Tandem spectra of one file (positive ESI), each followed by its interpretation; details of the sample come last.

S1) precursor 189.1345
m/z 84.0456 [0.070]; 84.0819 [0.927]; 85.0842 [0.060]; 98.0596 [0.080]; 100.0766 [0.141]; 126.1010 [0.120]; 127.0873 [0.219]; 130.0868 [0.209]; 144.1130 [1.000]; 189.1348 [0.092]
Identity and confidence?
Composition C7H17N4O2+; not identified further. Class: Carboxylic acids and derivatives. A better scan would help confirm this. Elutes at 19 s.
Fragment ions: 98.0596 C5H8NO+ loss of C2H9N3O | 100.0766 C5H10NO+ loss of C2H7N3O | 127.0873 C6H11N2O+ loss of CH6N2O | 130.0868 C6H12NO2+ loss of CH5N3 | 144.1130 C6H14N3O+ loss of CH3NO | 189.1348 C7H17N4O2+ (precursor)

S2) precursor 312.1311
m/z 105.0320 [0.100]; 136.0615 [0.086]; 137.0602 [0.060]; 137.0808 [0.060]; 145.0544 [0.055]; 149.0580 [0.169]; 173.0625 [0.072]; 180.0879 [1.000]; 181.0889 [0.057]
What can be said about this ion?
[M+H]+ of C12H17N5O5; a weak lead is N2,N2-Dimethylguanosine, CN(C)c1nc2c(ncn2C2OC(CO)C(O)C2O)c(=O)[nH]1 or something close to it. Elutes at 43 s.
Fragment ions: 105.0320 C5H3N3+• | 137.0602 C8H9O2+ loss of C4H9N5O3 | 137.0808 C5H13O4+ loss of C7H5N5O | 149.0580 C7H7N3O+• | 180.0879 C7H10N5O+ loss of C5H8O4
Chance of each structure for C12H17N5O5 [M+H]+: N2,N2-Dimethylguanosine, CN(C)c1nc2c(ncn2C2OC(CO)C(O)C2O)c(=O)[nH]1 47% | something else 53%

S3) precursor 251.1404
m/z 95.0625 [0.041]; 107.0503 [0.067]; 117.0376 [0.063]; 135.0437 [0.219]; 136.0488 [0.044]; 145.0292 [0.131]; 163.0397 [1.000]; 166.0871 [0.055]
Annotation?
Likely Caffeoyl putrescin, NCCCCNC(=O)C=Cc1ccc(O)c(O)c1 (C13H18N2O3, [M+H]+). Class: Cinnamic acids and derivatives. Elutes at 44 s.
Fragment ions: 135.0437 C8H7O2+ from *C=Cc1ccc(O)c(O)c1 | 163.0397 C9H7O3+ caffeoyl acylium | 166.0871 C9H12NO2+ loss of C4H7NO
Chance of each structure for C13H18N2O3 [M+H]+: Caffeoyl putrescin, NCCCCNC(=O)C=Cc1ccc(O)c(O)c1 87% | something else 13%

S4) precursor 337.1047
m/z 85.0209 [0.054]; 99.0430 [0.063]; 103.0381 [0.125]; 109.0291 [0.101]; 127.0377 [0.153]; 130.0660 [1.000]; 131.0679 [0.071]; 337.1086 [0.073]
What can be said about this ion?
Ion formula probably C18H18NaO5+. This ion alone may not settle the call. Some main peaks are unassigned, so the spectrum may be mixed. Elutes at 72 s.

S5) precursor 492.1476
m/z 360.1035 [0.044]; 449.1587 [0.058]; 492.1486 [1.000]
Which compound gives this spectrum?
Composition C21H27NNaO11+; not identified further. This ion alone may not settle the call. Elutes at 84 s.

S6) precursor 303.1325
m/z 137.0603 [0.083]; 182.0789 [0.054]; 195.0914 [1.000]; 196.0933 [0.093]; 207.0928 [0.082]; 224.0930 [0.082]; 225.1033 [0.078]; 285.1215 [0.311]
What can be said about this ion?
Losses from the precursor: H2O to 285.1215. Low-mass fragments fit 137.0603 C8H9O2+. No formula scored well. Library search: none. Elutes at 141 s.

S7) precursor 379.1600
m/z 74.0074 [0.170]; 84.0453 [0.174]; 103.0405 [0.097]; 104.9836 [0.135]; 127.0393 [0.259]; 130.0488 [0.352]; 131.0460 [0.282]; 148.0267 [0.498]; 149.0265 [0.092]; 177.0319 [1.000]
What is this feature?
Composition C16H27O10+; not identified further. This ion alone may not settle the call. Some main peaks are unassigned, so the spectrum may be mixed. Elutes at 150 s.

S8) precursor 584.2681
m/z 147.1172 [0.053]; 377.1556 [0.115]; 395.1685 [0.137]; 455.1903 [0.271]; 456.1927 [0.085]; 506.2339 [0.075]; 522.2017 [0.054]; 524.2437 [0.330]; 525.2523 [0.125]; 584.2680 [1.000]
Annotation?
Ion C26H43NNaO12+, likely [M+Na]+ of C26H43NO12; structure open. Elutes at 215 s.

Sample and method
Source given for the study: food metagenome
Instrument: maXis
This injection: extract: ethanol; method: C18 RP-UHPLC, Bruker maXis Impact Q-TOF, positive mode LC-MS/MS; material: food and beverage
Title: Global Foodomics dataset 3500
Keywords: food
Accession: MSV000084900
